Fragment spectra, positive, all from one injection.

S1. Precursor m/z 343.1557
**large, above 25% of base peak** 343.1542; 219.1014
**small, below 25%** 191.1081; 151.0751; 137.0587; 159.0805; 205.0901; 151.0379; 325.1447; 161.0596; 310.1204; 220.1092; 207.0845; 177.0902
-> Ion formula probably C20H23O5+. (p = 0.87). Observed at 3.4 min.
Fragment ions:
  m/z 137.0587 C8H9O2+
  m/z 151.0379 C8H7O3+
  m/z 151.0751 C9H11O2+
  m/z 159.0805 C11H11O+
  m/z 161.0596 C10H9O2+
  m/z 177.0902 C11H13O2+
  m/z 219.1014 C13H15O3+
  m/z 220.1092 C13H16O3+•
  m/z 310.1204 C19H18O4+•
  m/z 325.1447 C20H21O4+ loss of H2O
  m/z 343.1542 C20H23O5+ precursor

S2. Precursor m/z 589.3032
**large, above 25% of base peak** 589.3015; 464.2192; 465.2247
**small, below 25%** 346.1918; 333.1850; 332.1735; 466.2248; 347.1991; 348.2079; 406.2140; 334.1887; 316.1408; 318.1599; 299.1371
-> Ion C33H41N4O6+, likely [M+H]+ of C33H40N4O6; structure open. Likely class: Tetrapyrroles and derivatives. (p = 0.80). Observed at 3.1 min.
Chance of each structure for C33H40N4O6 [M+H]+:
  CC=C1C(=CC2=NC(=Cc3[nH]c(CC4NC(=O)C(CC)=C4C)c(C)c3CCC(=O)O)C(CCC(=O)O)=C2C)NC(=O)C1C (in silico), p=0.10
  none of these, p=0.90
Fragment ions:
  m/z 299.1371 C17H19N2O3+
  m/z 316.1408 C17H20N2O4+•
  m/z 318.1599 C20H20N3O+
  m/z 332.1735 C21H22N3O+
  m/z 333.1850 C23H25O2+
  m/z 346.1918 C22H24N3O+
  m/z 347.1991 C24H27O2+
  m/z 348.2079 C22H26N3O+
  m/z 465.2247 C28H33O6+

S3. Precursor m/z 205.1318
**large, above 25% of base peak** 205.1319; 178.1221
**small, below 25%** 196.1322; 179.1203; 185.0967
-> Ion formula probably C10H18N2NaO+. This scan alone may not settle the call. Observed at 2.8 min.

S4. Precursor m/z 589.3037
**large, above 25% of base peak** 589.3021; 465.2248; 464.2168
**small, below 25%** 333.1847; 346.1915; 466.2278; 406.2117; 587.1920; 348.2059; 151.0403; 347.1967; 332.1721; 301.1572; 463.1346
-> Ion C33H41N4O6+, likely [M+H]+ of C33H40N4O6; structure open. Likely class: Tetrapyrroles and derivatives. (p = 0.80). Observed at 3.1 min.
Chance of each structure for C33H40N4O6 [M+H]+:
  CC=C1C(=CC2=NC(=Cc3[nH]c(CC4NC(=O)C(CC)=C4C)c(C)c3CCC(=O)O)C(CCC(=O)O)=C2C)NC(=O)C1C (in silico), p=0.10
  none of these, p=0.90
Fragment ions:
  m/z 301.1572 C22H21O+
  m/z 333.1847 C23H25O2+
  m/z 346.1915 C22H24N3O+
  m/z 348.2059 C22H26N3O+
  m/z 406.2117 C24H28N3O3+
  m/z 464.2168 C26H30N3O5+
  m/z 465.2248 C28H33O6+
  m/z 589.3021 C33H41N4O6+ precursor

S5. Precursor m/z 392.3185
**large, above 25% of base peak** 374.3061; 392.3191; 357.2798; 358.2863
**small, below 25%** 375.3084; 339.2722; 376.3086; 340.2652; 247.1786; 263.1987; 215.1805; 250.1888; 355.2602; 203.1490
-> Losses from the precursor: H2O to 374.3061, H2O + NH3 to 357.2798. Formula candidates: C24H42NO3+ 0.83; C21H46NO3S+ 0.09. Top candidate: [M+H]+ of C24H41NO3. Under C24H42NO3+: assigned ions: 374.3061 C24H40NO2+, 357.2798 C24H37O2+, 340.2652 C23H34NO+, 263.1987 C17H27O2+, 215.1805 C16H23+. Observed at 3.2 min.

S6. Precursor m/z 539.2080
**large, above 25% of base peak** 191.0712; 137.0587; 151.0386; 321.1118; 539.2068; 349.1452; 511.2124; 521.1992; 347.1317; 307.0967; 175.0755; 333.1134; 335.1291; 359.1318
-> Losses from the precursor: H2O to 521.1992, CO to 511.2124. Observed at 3.5 min.

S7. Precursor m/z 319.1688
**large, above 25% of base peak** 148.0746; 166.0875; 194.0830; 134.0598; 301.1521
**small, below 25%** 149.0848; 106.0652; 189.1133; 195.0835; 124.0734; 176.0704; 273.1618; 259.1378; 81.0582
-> Losses from the precursor: CH2O2 to 273.1618. Fragments with one fitting formula: 106.0652 C7H8N+. Observed at 2.8 min.

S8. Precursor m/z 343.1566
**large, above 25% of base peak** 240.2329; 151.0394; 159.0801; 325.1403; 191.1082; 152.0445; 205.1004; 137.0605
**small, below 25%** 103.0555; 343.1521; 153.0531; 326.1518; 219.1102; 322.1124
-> The ion is C20H23O5+. This scan alone may not settle the call. Observed at 3.5 min.

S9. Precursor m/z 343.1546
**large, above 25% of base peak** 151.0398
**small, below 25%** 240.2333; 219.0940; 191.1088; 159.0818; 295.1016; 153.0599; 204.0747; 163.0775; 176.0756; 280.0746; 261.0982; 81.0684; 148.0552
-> The ion is C20H23O5+. This scan alone may not settle the call. Observed at 3.5 min.

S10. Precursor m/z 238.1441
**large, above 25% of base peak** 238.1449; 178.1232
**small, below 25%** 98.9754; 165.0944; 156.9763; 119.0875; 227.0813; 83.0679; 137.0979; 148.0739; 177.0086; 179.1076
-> Ion formula probably C13H20NO3+. Observed at 3.4 min.

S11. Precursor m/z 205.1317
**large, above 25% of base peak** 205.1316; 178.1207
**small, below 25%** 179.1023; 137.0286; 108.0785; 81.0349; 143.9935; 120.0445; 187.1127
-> The ion is C10H18N2NaO+. This scan alone may not settle the call. (p = 0.92). Observed at 2.8 min.
Fragment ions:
  m/z 108.0785 C5H11NNa+ loss of C5H7NO
  m/z 178.1207 C9H17NNaO+ loss of HCN
  m/z 205.1316 C10H18N2NaO+ precursor

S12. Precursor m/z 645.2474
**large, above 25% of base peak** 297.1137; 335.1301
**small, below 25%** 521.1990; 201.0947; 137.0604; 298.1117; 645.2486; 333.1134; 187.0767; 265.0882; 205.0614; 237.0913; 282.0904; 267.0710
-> Fragments with one fitting formula: 137.0604 C8H9O2+. Observed at 3.6 min.

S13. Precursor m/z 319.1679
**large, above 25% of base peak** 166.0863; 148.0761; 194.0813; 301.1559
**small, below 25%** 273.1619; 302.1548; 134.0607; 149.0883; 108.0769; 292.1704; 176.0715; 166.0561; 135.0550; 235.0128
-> Ion C17H23N2O4+, likely [M+H]+ of C17H22N2O4; structure open. (p = 0.87). Observed at 2.8 min.
Fragment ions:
  m/z 134.0607 C8H8NO+
  m/z 135.0550 C7H7N2O+
  m/z 148.0761 C9H10NO+
  m/z 166.0863 C9H12NO2+
  m/z 176.0715 C10H10NO2+
  m/z 194.0813 C10H12NO3+
  m/z 301.1559 C17H21N2O3+ loss of H2O

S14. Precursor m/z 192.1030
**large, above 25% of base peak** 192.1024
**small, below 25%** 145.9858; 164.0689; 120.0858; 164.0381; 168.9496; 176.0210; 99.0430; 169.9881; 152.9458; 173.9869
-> The ion is C11H14NO2+. This scan alone may not settle the call. Observed at 2.3 min.

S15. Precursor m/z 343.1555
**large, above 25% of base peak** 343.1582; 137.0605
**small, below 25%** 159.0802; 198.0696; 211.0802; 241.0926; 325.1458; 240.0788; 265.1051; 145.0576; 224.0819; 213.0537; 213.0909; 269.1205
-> Losses from the precursor: H2O to 325.1458. Fragments with one fitting formula: 137.0605 C8H9O2+. Observed at 2.8 min.

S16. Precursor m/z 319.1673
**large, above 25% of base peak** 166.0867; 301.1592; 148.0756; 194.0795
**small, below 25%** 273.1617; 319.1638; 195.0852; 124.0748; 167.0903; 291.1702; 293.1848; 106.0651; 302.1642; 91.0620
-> Ion C17H23N2O4+, likely [M+H]+ of C17H22N2O4; structure open. This scan alone may not settle the call. (p = 0.79). Observed at 2.8 min.
Chance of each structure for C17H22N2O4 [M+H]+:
  CCc1c(Cc2[nH]c(C(=O)O)c(C)c2CC)[nH]c(C(=O)O)c1C, p=0.12
  none of these, p=0.88
Fragment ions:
  m/z 106.0651 C7H8N+
  m/z 124.0748 C7H10NO+
  m/z 148.0756 C9H10NO+
  m/z 166.0867 C9H12NO2+
  m/z 291.1702 C16H23N2O3+ loss of CO
  m/z 319.1638 C17H23N2O4+ precursor

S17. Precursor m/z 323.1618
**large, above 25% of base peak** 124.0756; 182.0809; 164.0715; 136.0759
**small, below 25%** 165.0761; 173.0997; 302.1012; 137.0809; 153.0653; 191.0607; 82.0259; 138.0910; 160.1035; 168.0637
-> Ion formula probably C16H23N2O5+. (p = 0.51). Observed at 2.5 min.
Fragment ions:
  m/z 124.0756 C7H10NO+
  m/z 136.0759 C8H10NO+
  m/z 138.0910 C8H12NO+
  m/z 153.0653 C7H9N2O2+
  m/z 164.0715 C9H10NO2+
  m/z 182.0809 C9H12NO3+
  m/z 191.0607 C13H7N2+

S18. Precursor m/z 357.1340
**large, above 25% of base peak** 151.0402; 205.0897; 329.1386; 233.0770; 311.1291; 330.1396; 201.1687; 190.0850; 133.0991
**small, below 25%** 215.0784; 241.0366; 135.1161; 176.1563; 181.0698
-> Ion formula probably C20H21O6+. Observed at 3.1 min.

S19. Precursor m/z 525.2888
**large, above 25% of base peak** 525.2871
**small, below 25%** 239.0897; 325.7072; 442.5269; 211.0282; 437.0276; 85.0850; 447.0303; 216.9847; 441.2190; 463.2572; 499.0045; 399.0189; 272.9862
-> Ion formula probably C22H46NaO12+. Another ion of the same compound would help confirm this. Observed at 2.5 min.

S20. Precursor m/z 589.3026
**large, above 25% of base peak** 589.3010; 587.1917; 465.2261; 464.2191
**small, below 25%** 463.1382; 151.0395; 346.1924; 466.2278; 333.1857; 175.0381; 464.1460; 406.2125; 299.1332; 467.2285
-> Ion C33H41N4O6+, likely [M+H]+ of C33H40N4O6; structure open. This scan alone may not settle the call. (p = 0.71). Observed at 3.1 min.
Chance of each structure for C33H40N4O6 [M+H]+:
  C=CC1=C(C)C(CC2=NC(=Cc3[nH]c(CC4NC(=O)C(C)=C4CC)c(C)c3CCC(=O)O)C(CCC(=O)O)=C2C)NC1=O, p=0.25
  CCC1=C(C)C(C=c2[nH]c(=Cc3[nH]c(CC4NC(=O)C(C)=C4CC)c(C)c3CCC(=O)O)c(CCC(=O)O)c2C)=NC1=O, p=0.05
  CCC1=C(C)C(=O)N=C1C=c1[nH]c(=Cc2[nH]c(CC3NC(=O)C(CC)=C3C)c(C)c2CCC(=O)O)c(CCC(=O)O)c1C, p=0.03
  CCC1=C(C)C(=CC2=NC(=Cc3[nH]c(CC4NC(=O)C(C)=C4CC)c(C)c3CCC(=O)O)C(CCC(=O)O)=C2C)NC1=O (in silico), p=0.03
  none of these, p=0.64
Fragment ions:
  m/z 151.0395 C8H7O3+
  m/z 175.0381 C10H7O3+
  m/z 299.1332 C12H19N4O5+
  m/z 333.1857 C23H25O2+
  m/z 406.2125 C24H28N3O3+
  m/z 465.2261 C28H33O6+
  m/z 589.3010 C33H41N4O6+ precursor

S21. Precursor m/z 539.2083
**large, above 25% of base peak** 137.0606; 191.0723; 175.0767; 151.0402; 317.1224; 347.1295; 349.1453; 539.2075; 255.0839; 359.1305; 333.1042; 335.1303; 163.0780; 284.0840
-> Fragments with one fitting formula: 137.0606 C8H9O2+. Observed at 3.5 min.

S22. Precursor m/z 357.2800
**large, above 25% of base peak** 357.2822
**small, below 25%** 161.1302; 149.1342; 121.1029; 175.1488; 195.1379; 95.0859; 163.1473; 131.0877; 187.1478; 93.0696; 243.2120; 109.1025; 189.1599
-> Fragments with one fitting formula: 163.1473 C12H19+, 95.0859 C7H11+, 93.0696 C7H9+. Observed at 3.4 min.

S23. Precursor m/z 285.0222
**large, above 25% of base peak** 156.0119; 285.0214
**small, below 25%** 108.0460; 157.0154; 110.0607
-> [M+H]+ of C10H9ClN4O2S, probably Sulfachloropyridazine, Nc1ccc(S(=O)(=O)Nc2ccc(Cl)nn2)cc1. Likely class: Benzene and substituted derivatives. (p = 0.76). Observed at 2.6 min.
Chance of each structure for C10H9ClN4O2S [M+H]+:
  Sulfachloropyridazine, Nc1ccc(S(=O)(=O)Nc2ccc(Cl)nn2)cc1, p=0.76
  Sulfaclozine, Nc1ccc(S(=O)(=O)Nc2cncc(Cl)n2)cc1, p=0.11
  none of these, p=0.13
Fragment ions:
  m/z 110.0607 C6H8NO+
  m/z 156.0119 C6H6NO2S+
  m/z 285.0214 C10H10ClN4O2S+ precursor

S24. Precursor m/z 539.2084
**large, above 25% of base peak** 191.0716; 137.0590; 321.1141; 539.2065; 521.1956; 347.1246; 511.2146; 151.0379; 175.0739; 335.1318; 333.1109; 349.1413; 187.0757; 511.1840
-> Losses from the precursor: H2O to 521.1956, CO to 511.2146. Formula candidates: C34H27N4O3+ 0.13. Observed at 3.6 min.

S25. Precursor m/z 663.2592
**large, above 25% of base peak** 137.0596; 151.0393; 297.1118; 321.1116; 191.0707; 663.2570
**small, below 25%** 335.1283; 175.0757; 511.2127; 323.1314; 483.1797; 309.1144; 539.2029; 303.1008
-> Ion formula probably C40H39O9+. (p = 0.59). Observed at 3.5 min.
Fragment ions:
  m/z 137.0596 C8H9O2+
  m/z 151.0393 C8H7O3+
  m/z 175.0757 C11H11O2+
  m/z 191.0707 C11H11O3+
  m/z 297.1118 C18H17O4+
  m/z 303.1008 C20H15O3+
  m/z 321.1116 C20H17O4+
  m/z 323.1314 C13H23O9+
  m/z 335.1283 C21H19O4+
  m/z 483.1797 C30H27O6+
  m/z 511.2127 C32H31O6+
  m/z 539.2029 C33H31O7+
  m/z 663.2570 C40H39O9+ precursor

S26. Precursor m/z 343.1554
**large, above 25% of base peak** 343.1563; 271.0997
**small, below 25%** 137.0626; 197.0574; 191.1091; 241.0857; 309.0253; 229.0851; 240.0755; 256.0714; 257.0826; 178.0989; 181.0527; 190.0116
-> The ion is C20H23O5+. This scan alone may not settle the call. Observed at 2.8 min.

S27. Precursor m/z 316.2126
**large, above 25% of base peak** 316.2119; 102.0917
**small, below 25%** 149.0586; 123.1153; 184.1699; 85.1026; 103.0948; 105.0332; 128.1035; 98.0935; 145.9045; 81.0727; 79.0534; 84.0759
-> Ion C16H30NO5+, likely [M+H]+ of C16H29NO5; structure open. This scan alone may not settle the call. (p = 0.85). Observed at 2.2 min.
Chance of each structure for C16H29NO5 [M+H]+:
  COC(=O)CCC(=O)OCCN1C(C)(C)CC(O)CC1(C)C, p=0.09
  CC1(C)CC(OC(=O)CCCC(=O)O)CC(C)(C)N1CCO (in silico), p=0.03
  none of these, p=0.88
Fragment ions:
  m/z 79.0534 C6H7+
  m/z 102.0917 C5H12NO+
  m/z 105.0332 C7H5O+
  m/z 149.0586 C9H9O2+
  m/z 184.1699 C11H22NO+
  m/z 316.2119 C16H30NO5+ precursor

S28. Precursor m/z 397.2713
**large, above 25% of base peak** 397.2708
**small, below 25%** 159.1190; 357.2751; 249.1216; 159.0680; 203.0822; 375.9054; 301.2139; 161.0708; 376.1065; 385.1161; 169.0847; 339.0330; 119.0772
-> Ion formula probably C24H38NaO3+. This scan alone may not settle the call. Observed at 3.4 min.

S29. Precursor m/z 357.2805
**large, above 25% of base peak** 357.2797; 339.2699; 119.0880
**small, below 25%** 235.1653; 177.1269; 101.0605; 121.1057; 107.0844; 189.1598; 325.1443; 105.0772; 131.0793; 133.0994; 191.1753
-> The ion is C24H37O2+. This scan alone may not settle the call. Some main peaks are unassigned, so the spectrum may be mixed. Observed at 3.5 min.
